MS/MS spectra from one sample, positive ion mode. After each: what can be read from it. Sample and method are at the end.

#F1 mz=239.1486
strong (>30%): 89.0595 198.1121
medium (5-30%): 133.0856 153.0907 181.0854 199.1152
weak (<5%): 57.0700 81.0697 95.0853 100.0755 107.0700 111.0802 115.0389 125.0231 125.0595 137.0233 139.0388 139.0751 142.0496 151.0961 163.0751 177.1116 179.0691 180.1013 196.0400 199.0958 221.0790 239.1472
Best ion formula, uncertain: C10H23O6+. Possibly formed in the source. Some main peaks are unassigned, so the spectrum may be mixed. Observed at 0.9 min.

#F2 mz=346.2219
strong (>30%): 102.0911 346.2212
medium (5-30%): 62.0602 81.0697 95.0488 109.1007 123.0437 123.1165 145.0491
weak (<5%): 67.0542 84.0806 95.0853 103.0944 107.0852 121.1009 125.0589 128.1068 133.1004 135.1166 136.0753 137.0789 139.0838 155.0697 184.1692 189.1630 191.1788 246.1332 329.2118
C17H32NO6+; most likely C17H31NO6 as [M+H]+. No structure assigned. Observed at 0.9 min.
Peaks: 62.0602 C2H8NO+ | 81.0697 C6H9+ | 95.0488 C6H7O+ | 102.0911 C5H12NO+ | 109.1007 C8H13+ | 123.0437 C7H7O2+ | 123.1165 C9H15+ | 145.0491 C6H9O4+ | 346.2212 precursor

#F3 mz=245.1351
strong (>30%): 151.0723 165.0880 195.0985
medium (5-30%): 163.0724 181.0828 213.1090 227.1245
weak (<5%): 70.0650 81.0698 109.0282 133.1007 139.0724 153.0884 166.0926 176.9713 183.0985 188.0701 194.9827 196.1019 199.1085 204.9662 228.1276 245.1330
C8H17N6O3+; most likely C8H16N6O3 as [M+H]+. No structure assigned. Observed at 0.9 min.
Peaks: 163.0724 C6H7N6+ loss of C2H10O3 | 165.0880 C6H9N6+ loss of C2H8O3 | 181.0828 C6H9N6O+ loss of C2H8O2 | 183.0985 C6H11N6O+ loss of C2H6O2 | 195.0985 C7H11N6O+ loss of CH6O2 | 213.1090 C7H13N6O2+ loss of CH4O | 227.1245 C8H15N6O2+ loss of H2O | 245.1330 precursor
Structure candidates for C8H16N6O3 [M+H]+, most likely first: COCNc1nc(NCO)nc(NCOC)n1, p=30% | COCN(COC)c1nc(N)nc(NCO)n1, p=18% | something else, p=52%

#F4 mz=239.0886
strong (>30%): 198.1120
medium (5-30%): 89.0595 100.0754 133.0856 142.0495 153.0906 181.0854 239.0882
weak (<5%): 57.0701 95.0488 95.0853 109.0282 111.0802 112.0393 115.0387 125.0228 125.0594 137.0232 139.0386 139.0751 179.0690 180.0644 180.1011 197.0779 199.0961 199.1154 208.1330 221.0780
Ion formula C10H16NaO5+; adduct and structure open. This ion alone may not settle the call. Some main peaks are unassigned, so the spectrum may be mixed. Observed at 0.8 min.

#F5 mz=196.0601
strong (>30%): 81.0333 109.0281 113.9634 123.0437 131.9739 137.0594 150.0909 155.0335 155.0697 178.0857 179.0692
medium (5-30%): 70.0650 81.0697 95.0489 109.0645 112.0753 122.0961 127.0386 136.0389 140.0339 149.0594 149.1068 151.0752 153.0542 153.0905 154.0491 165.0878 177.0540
Ion formula C9H10NO4+; adduct and structure open. This scan alone may not settle the call. Observed at 0.9 min.

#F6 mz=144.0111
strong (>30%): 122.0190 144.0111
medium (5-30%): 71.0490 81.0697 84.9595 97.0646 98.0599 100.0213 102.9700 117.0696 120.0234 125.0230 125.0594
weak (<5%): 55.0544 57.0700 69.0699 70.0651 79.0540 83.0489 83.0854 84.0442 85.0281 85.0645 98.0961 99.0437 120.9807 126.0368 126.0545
Mass differences fit CO2 to 100.0213. By mass alone: 85.0281 C4H5O2+, 84.0442 C4H6NO+. Observed at 0.9 min.

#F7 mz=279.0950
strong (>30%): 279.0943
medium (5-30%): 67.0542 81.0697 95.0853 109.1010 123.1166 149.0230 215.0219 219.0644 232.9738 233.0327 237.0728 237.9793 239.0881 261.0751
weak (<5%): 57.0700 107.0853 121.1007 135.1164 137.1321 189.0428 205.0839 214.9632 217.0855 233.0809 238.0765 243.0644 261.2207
By mass alone: 95.0853 C7H11+, 81.0697 C6H9+, 67.0542 C5H7+, 57.0700 C4H9+. Observed at 0.8 min.

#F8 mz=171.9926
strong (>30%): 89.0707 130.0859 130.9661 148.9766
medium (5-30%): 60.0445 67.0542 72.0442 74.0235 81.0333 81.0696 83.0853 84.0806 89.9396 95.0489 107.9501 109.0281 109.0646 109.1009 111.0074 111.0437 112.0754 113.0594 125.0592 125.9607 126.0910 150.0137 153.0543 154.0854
Likely iron adduct ion: FeC4H8N2O2+. Observed at 0.9 min.

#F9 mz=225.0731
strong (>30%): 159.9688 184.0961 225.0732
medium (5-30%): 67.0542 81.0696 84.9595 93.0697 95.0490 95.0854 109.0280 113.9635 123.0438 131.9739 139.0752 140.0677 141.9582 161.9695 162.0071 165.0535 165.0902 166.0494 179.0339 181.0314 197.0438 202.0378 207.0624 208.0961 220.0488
Best ion formula, uncertain: C9H14NaO5+. This ion alone may not settle the call. Observed at 0.8 min.

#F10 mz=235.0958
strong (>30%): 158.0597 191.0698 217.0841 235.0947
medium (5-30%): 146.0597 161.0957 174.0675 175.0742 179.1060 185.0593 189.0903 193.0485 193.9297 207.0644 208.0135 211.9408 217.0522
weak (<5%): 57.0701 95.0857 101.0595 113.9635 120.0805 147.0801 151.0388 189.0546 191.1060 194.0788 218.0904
C13H15O4+; most likely C13H14O4 as [M+H]+. No structure assigned. Observed at 0.9 min.
Peaks: 57.0701 C4H9+ | 95.0857 C7H11+ | 101.0595 C5H9O2+ | 147.0801 C10H11O+ loss of C3H4O3 | 151.0388 C8H7O3+ loss of C5H8O | 161.0957 C11H13O+ loss of C2H2O3 | 174.0675 C11H10O2+• | 175.0742 C11H11O2+ loss of C2H4O2 | 179.1060 C11H15O2+ loss of C2O2 | 185.0593 C12H9O2+ loss of CH6O2 | 189.0546 C11H9O3+ loss of C2H6O | 189.0903 C12H13O2+ loss of CH2O2 | 191.0698 C11H11O3+ loss of C2H4O | 191.1060 C12H15O2+ loss of CO2 | 193.0485 C10H9O4+ loss of C3H6 | 207.0644 C11H11O4+ loss of C2H4 | 235.0947 precursor

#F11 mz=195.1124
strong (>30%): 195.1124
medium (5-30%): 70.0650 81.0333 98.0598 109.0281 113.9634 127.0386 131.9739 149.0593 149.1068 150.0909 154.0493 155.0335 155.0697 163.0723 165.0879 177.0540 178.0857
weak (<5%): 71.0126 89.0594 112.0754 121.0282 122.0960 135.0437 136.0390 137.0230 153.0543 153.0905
Best ion formula, uncertain: C10H15N2O2+. Observed at 0.8 min.
Peaks: 70.0650 C4H8N+ | 71.0126 C3H3O2+ | 81.0333 C5H5O+ | 98.0598 C5H8NO+ loss of C5H7NO | 109.0281 C6H5O2+ loss of C4H10N2 | 112.0754 C6H10NO+ loss of C4H5NO | 121.0282 C7H5O2+ loss of C3H10N2 | 122.0960 C8H12N+ loss of C2H3NO2 | 135.0437 C8H7O2+ loss of C2H8N2 | 136.0390 C7H6NO2+ loss of C3H9N | 149.0593 C9H9O2+ loss of CH6N2 | 149.1068 C9H13N2+ loss of CH2O2 | 150.0909 C9H12NO+ loss of CH3NO | 153.0905 C9H13O2+ loss of CH2N2 | 178.0857 C10H12NO2+ loss of NH3 | 195.1124 precursor
Structure candidates for C10H14N2O2 [M+H]+, most likely first: O=C1C2CCCN2C(=O)C2CCCN12, p=22% | C=CCC1NC(=O)C2CCCN2C1=O, p=5% | something else, p=73%

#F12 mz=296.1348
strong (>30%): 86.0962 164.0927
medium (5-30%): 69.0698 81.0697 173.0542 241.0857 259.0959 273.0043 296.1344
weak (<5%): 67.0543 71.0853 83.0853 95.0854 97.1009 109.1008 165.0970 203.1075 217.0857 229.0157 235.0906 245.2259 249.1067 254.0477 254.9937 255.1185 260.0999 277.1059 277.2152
Tentatively n6-ethyladenosine, CCNc1ncnc2c1ncn2C1OC(CO)C(O)C1O or a related isomer (C12H17N5O4, [M+H]+). Class: Purine nucleosides. Observed at 0.9 min.
Peaks: 67.0543 C5H7+ | 69.0698 C5H9+ | 81.0697 C6H9+ | 86.0962 C5H12N+ | 95.0854 C7H11+ | 164.0927 C7H10N5+ | 296.1344 precursor
Structure candidates for C12H17N5O4 [M+H]+, most likely first: N6,N6-Dimethyladenosine, CN(C)c1ncnc2c1ncn2C1OC(CO)C(O)C1O, p=30% | n6-ethyladenosine, CCNc1ncnc2c1ncn2C1OC(CO)C(O)C1O, p=3% | something else, p=67%

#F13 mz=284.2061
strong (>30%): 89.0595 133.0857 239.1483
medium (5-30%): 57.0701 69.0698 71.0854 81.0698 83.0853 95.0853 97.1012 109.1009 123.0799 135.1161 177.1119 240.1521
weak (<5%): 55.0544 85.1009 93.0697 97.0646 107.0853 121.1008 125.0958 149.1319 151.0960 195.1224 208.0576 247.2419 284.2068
[M+NH4]+ of C12H26O6; best candidate, uncertain: 3,6,9,12,15-Pentaoxaheptadecan-1-ol, CCOCCOCCOCCOCCOCCO. Class: Organooxygen compounds. Observed at 0.8 min.
Peaks: 57.0701 C4H9+ | 69.0698 C5H9+ | 71.0854 C5H11+ | 81.0698 C6H9+ | 83.0853 C6H11+ | 85.1009 C6H13+ | 89.0595 C4H9O2+ | 95.0853 C7H11+ | 97.1012 C7H13+ | 107.0853 C8H11+ | 109.1009 C8H13+ | 123.0799 C8H11O+ | 133.0857 C6H13O3+ | 135.1161 C10H15+ | 149.1319 C11H17+ | 239.1483 C10H23O6+ loss of C2H7N | 284.2068 precursor
Structure candidates for C12H26O6 [M+NH4]+, most likely first: 3,6,9,12,15-Pentaoxaheptadecan-1-ol, CCOCCOCCOCCOCCOCCO, p=51% | something else, p=49%

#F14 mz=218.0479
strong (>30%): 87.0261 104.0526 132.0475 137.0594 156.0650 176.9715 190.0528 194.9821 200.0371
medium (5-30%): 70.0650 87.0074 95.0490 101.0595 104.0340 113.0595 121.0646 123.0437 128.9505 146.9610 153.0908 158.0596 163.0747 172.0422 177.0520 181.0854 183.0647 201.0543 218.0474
Best ion formula, uncertain: C8H12NO4S+. Observed at 0.9 min.
Peaks: 70.0650 C4H8N+ | 87.0074 C3H3O3+ | 87.0261 C4H7S+ | 95.0490 C6H7O+ | 101.0595 C5H9O2+ | 104.0340 C3H6NO3+ | 104.0526 C4H10NS+ | 113.0595 C6H9O2+ | 121.0646 C8H9O+ loss of H3NO3S | 123.0437 C7H7O2+ loss of CH5NO2S | 132.0475 C5H10NOS+ loss of C3H2O3 | 137.0594 C8H9O2+ loss of H3NO2S | 146.9610 C3HNO4S+• | 156.0650 C7H10NO3+ loss of CH2OS | 172.0422 C7H10NO2S+ loss of CH2O2 | 190.0528 C7H12NO3S+ loss of CO | 200.0371 C8H10NO3S+ loss of H2O | 218.0474 precursor

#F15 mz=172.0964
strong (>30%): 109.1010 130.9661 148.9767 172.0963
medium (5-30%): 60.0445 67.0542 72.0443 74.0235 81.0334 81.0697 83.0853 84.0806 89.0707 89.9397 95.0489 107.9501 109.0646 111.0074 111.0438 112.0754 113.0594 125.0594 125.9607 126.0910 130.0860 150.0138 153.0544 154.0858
Best ion formula, uncertain: C8H14NO3+. Observed at 0.9 min.

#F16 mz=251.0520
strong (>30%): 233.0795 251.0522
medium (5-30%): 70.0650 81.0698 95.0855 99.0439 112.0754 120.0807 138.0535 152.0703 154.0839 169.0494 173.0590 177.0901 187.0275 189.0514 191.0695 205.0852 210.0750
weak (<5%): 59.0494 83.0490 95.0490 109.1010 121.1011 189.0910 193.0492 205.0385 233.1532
By mass alone: 169.0494 C8H9O4+, 99.0439 C5H7O2+, 95.0855 C7H11+, 95.0490 C6H7O+, 83.0490 C5H7O+, 81.0698 C6H9+, 70.0650 C4H8N+, 59.0494 C3H7O+. Often a marker: 70.0650 (proline immonium); isomers are possible. Observed at 0.9 min.

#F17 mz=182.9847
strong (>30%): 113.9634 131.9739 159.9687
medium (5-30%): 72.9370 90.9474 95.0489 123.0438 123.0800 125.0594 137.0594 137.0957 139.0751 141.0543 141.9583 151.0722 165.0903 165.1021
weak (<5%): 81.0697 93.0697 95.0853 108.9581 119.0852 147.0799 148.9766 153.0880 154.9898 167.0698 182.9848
Likely iron adduct ion: FeC5H7N2O2+. This scan alone may not settle the call. Observed at 0.9 min.

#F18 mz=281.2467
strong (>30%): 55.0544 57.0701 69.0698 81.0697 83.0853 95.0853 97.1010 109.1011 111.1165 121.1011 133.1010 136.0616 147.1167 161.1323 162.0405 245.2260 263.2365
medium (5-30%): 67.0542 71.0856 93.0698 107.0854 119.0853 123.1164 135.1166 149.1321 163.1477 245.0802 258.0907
Mass differences fit H2O to 263.2365, 2 H2O to 245.2260. By mass alone: 163.1477 C12H19+, 149.1321 C11H17+, 135.1166 C10H15+, 123.1164 C9H15+, 121.1011 C9H13+, 111.1165 C8H15+, 109.1011 C8H13+, 107.0854 C8H11+, 97.1010 C7H13+, 95.0853 C7H11+, 93.0698 C7H9+, 83.0853 C6H11+, 81.0697 C6H9+, 71.0856 C5H11+, 69.0698 C5H9+, 67.0542 C5H7+, 57.0701 C4H9+, 55.0544 C4H7+. Observed at 0.9 min.

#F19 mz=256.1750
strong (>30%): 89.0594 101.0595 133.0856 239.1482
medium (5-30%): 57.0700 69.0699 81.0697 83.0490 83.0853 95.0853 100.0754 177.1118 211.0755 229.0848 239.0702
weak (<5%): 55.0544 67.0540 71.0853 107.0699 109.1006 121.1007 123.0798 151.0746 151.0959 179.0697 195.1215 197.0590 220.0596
[M+NH4]+ of C10H22O6, probably pentaethylene glycol, OCCOCCOCCOCCOCCO. Observed at 0.9 min.
Peaks: 55.0544 C4H7+ | 57.0700 C4H9+ | 69.0699 C5H9+ | 71.0853 C5H11+ | 81.0697 C6H9+ | 83.0490 C5H7O+ | 83.0853 C6H11+ | 89.0594 C4H9O2+ (piece *CCOCCO) | 95.0853 C7H11+ | 101.0595 C5H9O2+ | 109.1006 C8H13+ | 121.1007 C9H13+ | 123.0798 C8H11O+ | 133.0856 C6H13O3+ (piece *CCOCCOCCO) | 151.0959 C6H15O4+ (piece *OCCOCCOCCO) | 177.1118 C8H17O4+ (piece *CCOCCOCCOCCO) | 195.1215 C8H19O5+ (piece *OCCOCCOCCOCCO) | 239.1482 C10H23O6+ loss of NH3
Structure candidates for C10H22O6 [M+NH4]+, most likely first: pentaethylene glycol, OCCOCCOCCOCCOCCO, p=85% | something else, p=15%

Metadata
Acquired on: Q Exactive
Run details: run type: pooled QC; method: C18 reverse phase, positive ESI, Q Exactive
Study: Chemical and Genetic Fungal Diversity
